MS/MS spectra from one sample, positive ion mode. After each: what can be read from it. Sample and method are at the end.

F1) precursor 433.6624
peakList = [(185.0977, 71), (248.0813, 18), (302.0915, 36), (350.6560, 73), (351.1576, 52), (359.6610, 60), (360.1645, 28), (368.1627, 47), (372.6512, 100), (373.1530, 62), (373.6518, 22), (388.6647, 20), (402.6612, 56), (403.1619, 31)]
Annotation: No confident match or formula. tR 625 s.

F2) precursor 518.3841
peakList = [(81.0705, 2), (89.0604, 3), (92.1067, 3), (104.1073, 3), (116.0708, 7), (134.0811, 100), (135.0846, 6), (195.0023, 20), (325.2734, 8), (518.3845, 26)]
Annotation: By mass alone: 134.0811 C5H12NO3+, 116.0708 C5H10NO2+. tR 633 s.

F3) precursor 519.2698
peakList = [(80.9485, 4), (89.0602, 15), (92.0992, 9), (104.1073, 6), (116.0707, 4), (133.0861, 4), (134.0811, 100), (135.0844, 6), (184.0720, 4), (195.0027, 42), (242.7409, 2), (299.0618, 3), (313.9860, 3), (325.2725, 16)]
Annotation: By mass alone: 134.0811 C5H12NO3+, 104.1073 C5H14NO+, 89.0602 C4H9O2+. Commonly read as 89.0602 (polyethylene glycol unit), though other structures fit. tR 632 s.

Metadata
Source: Theonella swinhoei
Instrument: Q Exactive
Preparation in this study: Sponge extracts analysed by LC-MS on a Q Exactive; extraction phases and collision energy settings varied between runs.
Title: Theonella swinhoei (white chemotype)
